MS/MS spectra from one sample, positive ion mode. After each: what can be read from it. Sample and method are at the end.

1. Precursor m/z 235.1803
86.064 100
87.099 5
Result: Ion formula probably C14H23N2O+. Some main peaks are unassigned, so the spectrum may be mixed. RT 843 s. CE 35.

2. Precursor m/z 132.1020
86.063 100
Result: Ion formula probably C6H14NO2+. Some main peaks are unassigned, so the spectrum may be mixed. RT 820 s. CE 35.

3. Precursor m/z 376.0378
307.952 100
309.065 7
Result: Composition C15H17Cl3N3O2+; not identified further. This scan alone may not settle the call. Some main peaks are unassigned, so the spectrum may be mixed. RT 835 s. CE 35.

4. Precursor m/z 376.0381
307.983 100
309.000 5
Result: Composition C15H17Cl3N3O2+; not identified further. This scan alone may not settle the call. Some main peaks are unassigned, so the spectrum may be mixed. RT 832 s. CE 35.

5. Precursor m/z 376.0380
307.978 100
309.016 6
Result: Composition C15H17Cl3N3O2+; not identified further. This scan alone may not settle the call. RT 841 s. CE 35.

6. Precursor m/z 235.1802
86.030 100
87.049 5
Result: Ion formula probably C14H23N2O+. Some main peaks are unassigned, so the spectrum may be mixed. RT 824 s. CE 35.

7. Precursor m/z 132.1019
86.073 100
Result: Ion formula probably C6H14NO2+. This scan alone may not settle the call. RT 818 s. CE 35.

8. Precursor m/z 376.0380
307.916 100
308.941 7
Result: Composition C15H17Cl3N3O2+; not identified further. This scan alone may not settle the call. Some main peaks are unassigned, so the spectrum may be mixed. RT 840 s. CE 35.

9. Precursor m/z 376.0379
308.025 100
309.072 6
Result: [M+H]+ of C15H16Cl3N3O2; best candidate, uncertain: Prochloraz, CCCN(CCOc1c(Cl)cc(Cl)cc1Cl)C(=O)n1ccnc1. Likely class: Phenol ethers. This scan alone may not settle the call. RT 838 s. CE 35.
Possible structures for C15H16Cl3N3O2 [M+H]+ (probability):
Prochloraz, CCCN(CCOc1c(Cl)cc(Cl)cc1Cl)C(=O)n1ccnc1 0.69
something else 0.31

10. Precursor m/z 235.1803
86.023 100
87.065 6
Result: Ion formula probably C14H23N2O+. Some main peaks are unassigned, so the spectrum may be mixed. RT 831 s. CE 35.

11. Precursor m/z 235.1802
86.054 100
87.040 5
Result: Ion formula probably C14H23N2O+. Some main peaks are unassigned, so the spectrum may be mixed. RT 817 s. CE 35.

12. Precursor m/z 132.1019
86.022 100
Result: Ion formula probably C6H14NO2+. This scan alone may not settle the call. Some main peaks are unassigned, so the spectrum may be mixed. RT 822 s. CE 35.

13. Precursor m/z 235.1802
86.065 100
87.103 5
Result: Ion formula probably C14H23N2O+. Some main peaks are unassigned, so the spectrum may be mixed. RT 821 s. CE 35.

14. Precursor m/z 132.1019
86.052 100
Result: Ion formula probably C6H14NO2+. Some main peaks are unassigned, so the spectrum may be mixed. RT 823 s. CE 35.

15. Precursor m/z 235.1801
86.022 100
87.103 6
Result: Ion formula probably C14H23N2O+. Some main peaks are unassigned, so the spectrum may be mixed. RT 822 s. CE 35.

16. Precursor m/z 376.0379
307.967 100
308.977 7 C14H8Cl3N2+ (loss of CH9NO2)
Result: [M+H]+ of C15H16Cl3N3O2; best candidate, uncertain: Prochloraz, CCCN(CCOc1c(Cl)cc(Cl)cc1Cl)C(=O)n1ccnc1. This scan alone may not settle the call. RT 836 s. CE 35.
Possible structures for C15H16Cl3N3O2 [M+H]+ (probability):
Prochloraz, CCCN(CCOc1c(Cl)cc(Cl)cc1Cl)C(=O)n1ccnc1 0.69
something else 0.31

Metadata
Species named by the depositors: Cucurbita maxima
Mass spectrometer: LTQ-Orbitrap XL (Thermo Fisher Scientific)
This injection: organism: Cucurbita maxima; tissue: fruit; isolate: KDRI2022_SE67_CM0001; treatment: raw
Title: LC-MS analysis of boiled squash
Accession: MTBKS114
